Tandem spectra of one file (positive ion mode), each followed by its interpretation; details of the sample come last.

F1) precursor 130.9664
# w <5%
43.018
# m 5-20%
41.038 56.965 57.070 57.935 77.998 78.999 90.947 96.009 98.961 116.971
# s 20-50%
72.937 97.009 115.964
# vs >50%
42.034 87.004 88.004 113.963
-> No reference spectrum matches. No confident formula. Observed at 6.9 min. Collision energy 35.

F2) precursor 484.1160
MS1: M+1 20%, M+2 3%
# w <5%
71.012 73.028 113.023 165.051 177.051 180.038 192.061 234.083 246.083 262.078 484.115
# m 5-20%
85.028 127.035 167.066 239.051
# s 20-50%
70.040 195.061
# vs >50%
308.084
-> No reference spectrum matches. No confident formula. Losses from the precursor: C6H8O6 to 308.084. Observed at 7.0 min. Collision energy 35.

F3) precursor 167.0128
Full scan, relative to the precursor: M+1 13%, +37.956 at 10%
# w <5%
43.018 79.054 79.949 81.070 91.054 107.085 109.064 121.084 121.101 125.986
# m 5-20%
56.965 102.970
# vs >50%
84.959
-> Reads as calcium adduct ion (CaC5H7N2O2+). Observed at 7.0 min. Collision energy 35.

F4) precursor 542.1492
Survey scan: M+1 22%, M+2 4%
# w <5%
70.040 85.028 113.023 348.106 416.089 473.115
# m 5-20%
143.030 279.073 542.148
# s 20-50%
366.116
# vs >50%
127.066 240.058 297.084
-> Ion C22H23F3N5O8+, likely [M+H]+ of C22H22F3N5O8; structure open. Likely class: Organooxygen compounds. Observed at 7.1 min. Collision energy 35.
Peaks: 366.116 C16H15F3N5O2+; 542.148 C22H23F3N5O8+ precursor

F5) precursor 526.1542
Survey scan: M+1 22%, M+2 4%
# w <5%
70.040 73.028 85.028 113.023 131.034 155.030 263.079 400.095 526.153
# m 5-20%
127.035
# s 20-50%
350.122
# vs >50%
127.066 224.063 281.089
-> Ion C22H23F3N5O7+, likely [M+H]+ of C22H22F3N5O7; structure open. Observed at 7.2 min. Collision energy 35.
Peaks: 85.028 C4H5O2+; 350.122 C16H15F3N5O+; 526.153 C22H23F3N5O7+ precursor
Ranked candidates for C22H22F3N5O7 [M+H]+: CC(c1ncncc1F)C(Cn1cncn1)(OC1OC(C(=O)O)C(O)C(O)C1O)c1ccc(F)cc1F (in silico) 18%; other 82%

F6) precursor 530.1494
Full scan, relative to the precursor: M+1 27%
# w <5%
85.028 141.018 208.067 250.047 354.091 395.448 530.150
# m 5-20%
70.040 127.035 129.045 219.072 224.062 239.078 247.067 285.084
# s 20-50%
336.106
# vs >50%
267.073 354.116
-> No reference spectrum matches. No confident formula. Losses from the precursor: C6H8O6 to 354.116. Observed at 7.2 min. Collision energy 35.

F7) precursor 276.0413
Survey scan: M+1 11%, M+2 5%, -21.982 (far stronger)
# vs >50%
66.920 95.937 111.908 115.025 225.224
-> The ion is C10H11N3NaO3S+. Another ion of the same compound would help confirm this. Much of the strong signal is not assigned to this ion. Observed at 7.2 min. Collision energy 35.

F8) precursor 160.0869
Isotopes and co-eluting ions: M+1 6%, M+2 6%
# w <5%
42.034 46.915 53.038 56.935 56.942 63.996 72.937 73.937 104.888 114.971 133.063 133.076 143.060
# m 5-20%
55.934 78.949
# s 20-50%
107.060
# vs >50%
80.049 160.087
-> Tentatively 2-ethenyl-3H-benzimidazol-5-amine, C=Cc1nc2ccc(N)cc2[nH]1 (C9H9N3, [M+H]+). Observed at 7.3 min. Collision energy 35.
Peaks: 80.049 C5H6N+ loss of C4H4N2; 107.060 C6H7N2+ loss of C3H3N; 160.087 C9H10N3+ precursor
Ranked candidates for C9H9N3 [M+H]+: 2-ethenyl-3H-benzimidazol-5-amine, C=Cc1nc2ccc(N)cc2[nH]1 57%; other 43%

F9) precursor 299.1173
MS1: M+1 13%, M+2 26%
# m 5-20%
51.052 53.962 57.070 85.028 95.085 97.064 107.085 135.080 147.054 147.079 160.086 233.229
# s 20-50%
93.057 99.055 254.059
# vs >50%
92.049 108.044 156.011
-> Ion formula probably C12H19N4O3S+. Observed at 7.3 min. Collision energy 35.
Peaks: 57.070 C4H9+; 85.028 C4H5O2+; 92.049 C6H6N+; 93.057 C6H7N+•; 95.085 C7H11+; 97.064 C6H9O+; 99.055 C4H7N2O+; 107.085 C8H11+; 108.044 C6H6NO+; 135.080 C9H11O+; 147.054 C8H7N2O+; 147.079 C8H9N3+•; 156.011 C6H6NO2S+; 160.086 C9H10N3+; 254.059 C10H12N3O3S+ loss of C2H7N

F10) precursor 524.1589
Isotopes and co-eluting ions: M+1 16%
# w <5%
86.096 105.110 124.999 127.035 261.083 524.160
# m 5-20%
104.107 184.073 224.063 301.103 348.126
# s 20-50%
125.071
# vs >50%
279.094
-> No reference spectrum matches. No confident formula. Observed at 7.3 min. Collision energy 35.

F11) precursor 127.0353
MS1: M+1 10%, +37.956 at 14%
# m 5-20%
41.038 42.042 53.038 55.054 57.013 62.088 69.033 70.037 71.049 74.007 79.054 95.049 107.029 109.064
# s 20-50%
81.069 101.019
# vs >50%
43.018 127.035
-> The ion is C7H5F2+. May be an in-source fragment. Observed at 7.3 min. Collision energy 35.

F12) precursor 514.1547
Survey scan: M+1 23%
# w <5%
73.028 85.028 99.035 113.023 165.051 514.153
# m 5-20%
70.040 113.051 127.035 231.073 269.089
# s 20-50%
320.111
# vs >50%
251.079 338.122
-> Ion formula probably C21H23F3N5O7+. Observed at 7.4 min. Collision energy 35.
Peaks: 99.035 C4H4FN2+; 514.153 C21H23F3N5O7+ precursor

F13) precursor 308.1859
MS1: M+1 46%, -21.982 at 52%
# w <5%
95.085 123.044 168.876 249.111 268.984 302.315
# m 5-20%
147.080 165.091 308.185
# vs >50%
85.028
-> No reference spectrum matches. No confident formula. Observed at 7.4 min. Collision energy 35.

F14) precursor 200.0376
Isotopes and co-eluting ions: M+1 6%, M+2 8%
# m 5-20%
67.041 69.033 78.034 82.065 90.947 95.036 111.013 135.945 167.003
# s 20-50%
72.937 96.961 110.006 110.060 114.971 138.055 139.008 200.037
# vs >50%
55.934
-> Ion formula probably C8H10NO3S+. The call may need more than this one scan. Observed at 7.4 min. Collision energy 35.
Peaks: 69.033 C4H5O+; 78.034 C5H4N+; 82.065 C5H8N+; 110.006 C5H4NS+ loss of C3H6O3; 110.060 C6H8NO+ loss of C2H2O2S; 114.971 C3HNO2S+•; 138.055 C7H8NO2+ loss of CH2OS; 139.008 C6H5NOS+•; 167.003 C7H5NO2S+•; 200.037 C8H10NO3S+ precursor

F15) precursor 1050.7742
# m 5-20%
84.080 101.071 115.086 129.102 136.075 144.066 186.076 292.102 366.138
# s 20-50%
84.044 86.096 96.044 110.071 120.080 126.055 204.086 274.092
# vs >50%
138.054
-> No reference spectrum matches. No confident formula. Observed at 7.4 min. Collision energy 35.

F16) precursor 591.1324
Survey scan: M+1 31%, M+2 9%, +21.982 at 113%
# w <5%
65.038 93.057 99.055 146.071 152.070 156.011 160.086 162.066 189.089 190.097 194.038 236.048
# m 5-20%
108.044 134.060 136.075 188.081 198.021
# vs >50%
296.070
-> Tentatively Acetyl-sulfamethoxazole, CC(=O)Nc1ccc(S(=O)(=O)Nc2cc(C)on2)cc1 (C12H13N3O4S, [2M+H]+). Another ion of the same compound would help confirm this. Observed at 7.4 min. Collision energy 35.
Peaks: 108.044 C6H6NO+; 134.060 C8H8NO+; 136.075 C8H10NO+; 188.081 C10H10N3O+; 194.038 C8H8N3OS+; 198.021 C8H8NO3S+

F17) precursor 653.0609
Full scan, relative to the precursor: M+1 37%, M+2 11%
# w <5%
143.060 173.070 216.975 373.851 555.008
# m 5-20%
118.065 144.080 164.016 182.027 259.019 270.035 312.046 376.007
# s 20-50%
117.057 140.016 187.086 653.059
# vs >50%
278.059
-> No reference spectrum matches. No confident formula. Observed at 7.4 min. Collision energy 35.

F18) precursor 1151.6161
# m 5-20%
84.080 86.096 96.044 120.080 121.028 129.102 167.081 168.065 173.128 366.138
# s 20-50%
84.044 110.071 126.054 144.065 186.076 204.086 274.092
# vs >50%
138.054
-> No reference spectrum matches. No confident formula. Observed at 7.4 min. Collision energy 35.

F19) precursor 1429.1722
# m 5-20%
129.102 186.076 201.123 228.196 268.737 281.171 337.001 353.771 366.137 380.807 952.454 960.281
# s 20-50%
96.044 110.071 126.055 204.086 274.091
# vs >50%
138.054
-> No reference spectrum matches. No confident formula. Observed at 7.4 min. Collision energy 35.

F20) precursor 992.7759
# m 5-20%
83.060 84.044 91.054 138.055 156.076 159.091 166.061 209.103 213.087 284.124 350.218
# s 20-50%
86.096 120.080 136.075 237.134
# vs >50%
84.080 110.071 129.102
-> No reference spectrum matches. No confident formula. The spectrum may be mixed. Observed at 7.4 min. Collision energy 35.

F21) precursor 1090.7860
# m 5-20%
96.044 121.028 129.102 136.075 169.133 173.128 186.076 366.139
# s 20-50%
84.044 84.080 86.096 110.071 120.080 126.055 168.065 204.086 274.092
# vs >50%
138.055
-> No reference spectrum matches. No confident formula. Observed at 7.4 min. Collision energy 35.

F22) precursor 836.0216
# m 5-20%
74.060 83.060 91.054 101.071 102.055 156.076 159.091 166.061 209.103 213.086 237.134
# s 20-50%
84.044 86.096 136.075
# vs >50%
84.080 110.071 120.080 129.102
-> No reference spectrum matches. No confident formula. The spectrum may be mixed. Observed at 7.5 min. Collision energy 35.

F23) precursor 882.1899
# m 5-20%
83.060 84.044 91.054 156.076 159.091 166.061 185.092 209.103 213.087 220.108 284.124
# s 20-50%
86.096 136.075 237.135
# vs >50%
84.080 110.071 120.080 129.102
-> Likely multiply charged ion. Another ion of the same compound would help confirm this. The spectrum may be mixed. Observed at 7.5 min. Collision energy 35.

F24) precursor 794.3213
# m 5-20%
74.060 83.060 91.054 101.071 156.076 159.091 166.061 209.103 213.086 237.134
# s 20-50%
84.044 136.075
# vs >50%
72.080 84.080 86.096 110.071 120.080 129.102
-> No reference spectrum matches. No confident formula. The spectrum may be mixed. Observed at 7.5 min. Collision energy 35.

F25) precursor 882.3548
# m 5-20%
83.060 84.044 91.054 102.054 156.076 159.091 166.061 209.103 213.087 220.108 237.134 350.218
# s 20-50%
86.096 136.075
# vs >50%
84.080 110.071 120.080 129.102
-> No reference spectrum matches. No confident formula. The spectrum may be mixed. Observed at 7.5 min. Collision energy 35.

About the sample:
Species: Homo sapiens
Acquired on: Thermo Orbitrap Fusion Lumos Tribrid
Sample metadata: treatment: CD19 CAR T cell therapy; method: reversed-phase positive; clinical group: leukemia, short-term responder to CD19 CAR T therapy; time: day 28 after CAR T infusion; material: bone marrow serum; sample source: Bone marrow serum
Project: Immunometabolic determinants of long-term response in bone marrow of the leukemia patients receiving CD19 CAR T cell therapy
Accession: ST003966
